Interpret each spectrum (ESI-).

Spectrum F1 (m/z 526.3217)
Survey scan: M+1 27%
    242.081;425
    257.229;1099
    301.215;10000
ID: No annotation. Retention 2.8 min.

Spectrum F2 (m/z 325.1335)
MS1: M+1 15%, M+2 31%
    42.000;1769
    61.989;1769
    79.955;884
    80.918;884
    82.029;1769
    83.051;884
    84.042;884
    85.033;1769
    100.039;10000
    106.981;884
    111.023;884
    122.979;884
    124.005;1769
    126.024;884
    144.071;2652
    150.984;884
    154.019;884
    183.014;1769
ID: Formula candidates: C14H21N4O3S- 0.10. Retention 2.8 min.

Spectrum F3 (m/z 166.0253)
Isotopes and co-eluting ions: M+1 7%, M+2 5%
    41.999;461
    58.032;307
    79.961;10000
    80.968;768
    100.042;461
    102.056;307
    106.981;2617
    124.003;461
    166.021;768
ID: Likely inorganic or metal-containing ion. Confidence 0.80. Retention 2.8 min.

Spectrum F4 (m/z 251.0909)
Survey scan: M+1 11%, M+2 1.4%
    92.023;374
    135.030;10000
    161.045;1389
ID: Formula candidates: C13H15O5- 0.89. Top candidate: [M-H]- of C13H16O5. Retention 2.8 min.

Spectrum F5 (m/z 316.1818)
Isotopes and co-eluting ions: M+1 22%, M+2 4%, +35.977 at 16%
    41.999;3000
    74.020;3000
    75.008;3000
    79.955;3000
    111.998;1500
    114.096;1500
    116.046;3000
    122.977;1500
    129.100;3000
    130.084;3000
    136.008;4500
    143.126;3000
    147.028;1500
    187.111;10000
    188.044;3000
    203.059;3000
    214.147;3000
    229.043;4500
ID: Low-mass fragments fit 75.008 C2H3O3-. Retention 2.8 min.

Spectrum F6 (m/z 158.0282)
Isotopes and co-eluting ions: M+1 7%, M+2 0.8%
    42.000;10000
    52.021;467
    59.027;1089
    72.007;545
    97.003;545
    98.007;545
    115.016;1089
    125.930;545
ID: Formula candidates: C6H8NO2S- 0.14. Retention 2.9 min.

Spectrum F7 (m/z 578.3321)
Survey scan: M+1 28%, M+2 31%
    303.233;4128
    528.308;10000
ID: Formula candidates: C31H48NO9- 0.45. Retention 2.9 min.

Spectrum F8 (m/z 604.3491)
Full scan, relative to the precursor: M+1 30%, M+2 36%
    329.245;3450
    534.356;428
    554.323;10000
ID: Formula candidates: C30H56NO7P2- 0.39. Retention 2.9 min.

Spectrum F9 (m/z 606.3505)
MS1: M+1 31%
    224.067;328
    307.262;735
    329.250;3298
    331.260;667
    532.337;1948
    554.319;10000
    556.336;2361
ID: Formula candidates: C28H53N3O9P- 0.08. Retention 2.9 min.

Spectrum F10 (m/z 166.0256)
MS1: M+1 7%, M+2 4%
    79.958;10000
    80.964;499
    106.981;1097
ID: Likely inorganic or metal-containing ion. Confidence 0.80. Retention 2.9 min.

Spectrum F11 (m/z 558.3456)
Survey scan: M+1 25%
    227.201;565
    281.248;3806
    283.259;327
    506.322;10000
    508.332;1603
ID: Formula candidates: C29H54NO5P2- 0.30. Retention 2.9 min.

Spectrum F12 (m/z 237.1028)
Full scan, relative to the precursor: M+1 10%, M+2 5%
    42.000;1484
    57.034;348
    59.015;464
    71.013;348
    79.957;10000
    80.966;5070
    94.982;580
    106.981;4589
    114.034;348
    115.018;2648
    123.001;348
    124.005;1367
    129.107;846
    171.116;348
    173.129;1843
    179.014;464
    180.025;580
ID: Formula candidates: C7H17N4O3S- 0.10. Retention 2.9 min.

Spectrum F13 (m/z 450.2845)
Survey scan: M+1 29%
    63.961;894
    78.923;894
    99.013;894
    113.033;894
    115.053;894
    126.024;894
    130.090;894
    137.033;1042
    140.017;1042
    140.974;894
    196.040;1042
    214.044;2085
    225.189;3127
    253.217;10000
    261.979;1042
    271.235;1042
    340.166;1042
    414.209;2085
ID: Formula candidates: C25H40NO6- 0.57. Top candidate: [M-H]- of C25H41NO6. Retention 2.9 min.

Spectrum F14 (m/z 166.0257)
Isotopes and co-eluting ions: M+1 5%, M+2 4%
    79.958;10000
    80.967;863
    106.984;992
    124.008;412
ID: Likely inorganic or metal-containing ion. Confidence 0.80. Retention 2.9 min.

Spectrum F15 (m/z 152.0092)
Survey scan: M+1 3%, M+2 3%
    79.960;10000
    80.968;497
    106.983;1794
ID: Likely inorganic or metal-containing ion. Confidence 0.80. Retention 3.0 min.

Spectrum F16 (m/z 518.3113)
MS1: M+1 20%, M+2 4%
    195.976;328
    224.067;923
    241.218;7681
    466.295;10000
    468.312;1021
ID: Formula candidates: C22H49NO10P- 0.13. Retention 3.0 min.

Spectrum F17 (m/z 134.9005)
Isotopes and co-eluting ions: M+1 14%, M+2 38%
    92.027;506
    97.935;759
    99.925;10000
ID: Likely inorganic or metal-containing ion. Confidence 0.80. Retention 3.0 min.

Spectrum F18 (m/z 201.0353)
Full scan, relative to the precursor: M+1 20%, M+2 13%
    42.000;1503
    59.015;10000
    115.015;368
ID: Formula candidates: C7H9N2O3S- 0.29. Low-mass fragments fit 59.015 C2H3O2-. Retention 3.0 min.

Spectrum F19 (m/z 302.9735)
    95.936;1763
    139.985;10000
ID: Formula candidates: C9H7N2O6S2- 0.65. Top candidate: [M-H]- of C9H8N2O6S2. Retention 3.0 min.

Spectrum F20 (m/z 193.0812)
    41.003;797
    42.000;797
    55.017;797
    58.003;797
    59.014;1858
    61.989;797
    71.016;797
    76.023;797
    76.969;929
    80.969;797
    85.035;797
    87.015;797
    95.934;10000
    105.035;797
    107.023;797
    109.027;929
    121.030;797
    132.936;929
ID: Low-mass fragments fit 59.014 C2H3O2-, 41.003 C2HO-. Retention 3.0 min.

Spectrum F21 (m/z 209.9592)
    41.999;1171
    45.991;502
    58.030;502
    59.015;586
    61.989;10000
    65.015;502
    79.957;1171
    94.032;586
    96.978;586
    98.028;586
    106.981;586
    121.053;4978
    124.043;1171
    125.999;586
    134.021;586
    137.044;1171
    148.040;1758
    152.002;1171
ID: Not annotated. Retention 3.1 min.

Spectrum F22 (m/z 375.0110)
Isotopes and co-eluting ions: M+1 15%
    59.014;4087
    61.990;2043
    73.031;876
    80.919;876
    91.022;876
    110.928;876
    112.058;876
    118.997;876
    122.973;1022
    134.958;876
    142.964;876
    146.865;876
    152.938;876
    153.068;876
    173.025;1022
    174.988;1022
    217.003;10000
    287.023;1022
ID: Low-mass fragments fit 73.031 C3H5O2-, 59.014 C2H3O2-. Retention 3.1 min.

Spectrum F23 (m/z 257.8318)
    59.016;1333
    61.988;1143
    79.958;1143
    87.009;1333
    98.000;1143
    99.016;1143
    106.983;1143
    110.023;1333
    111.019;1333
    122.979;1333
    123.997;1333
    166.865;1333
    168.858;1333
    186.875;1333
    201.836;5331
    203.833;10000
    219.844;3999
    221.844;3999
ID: Unknown. The spectrum may be mixed. Retention 3.1 min.

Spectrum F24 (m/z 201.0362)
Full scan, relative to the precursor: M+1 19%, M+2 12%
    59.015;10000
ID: Low-mass fragments fit 59.015 C2H3O2-. Retention 3.1 min.

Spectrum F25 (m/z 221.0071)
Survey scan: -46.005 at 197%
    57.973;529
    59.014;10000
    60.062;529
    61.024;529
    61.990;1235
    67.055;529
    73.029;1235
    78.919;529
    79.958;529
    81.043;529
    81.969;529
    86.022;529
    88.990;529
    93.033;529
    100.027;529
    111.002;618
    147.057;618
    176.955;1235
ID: Formula candidates: C5H6ClN4O4- 0.24. Low-mass fragments fit 59.014 C2H3O2-. Retention 3.1 min.

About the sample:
Organism or sample type: Haliotis discus hannai
Mass spectrometer: ABI Sciex 5600 TripleTOF
Treatment: 31 °C acute heat for 3 hours
Acclimation: 30 °C for 62 days
Material: hepatopancreas
Method: negative ion mode, HILIC
Sample metadata: chromatography: HILIC; Acquity UPLC BEH Amide (100 x 2.1mm, 1.7µm); heat exposure: group H exposure to 31°C for 3hours
Title: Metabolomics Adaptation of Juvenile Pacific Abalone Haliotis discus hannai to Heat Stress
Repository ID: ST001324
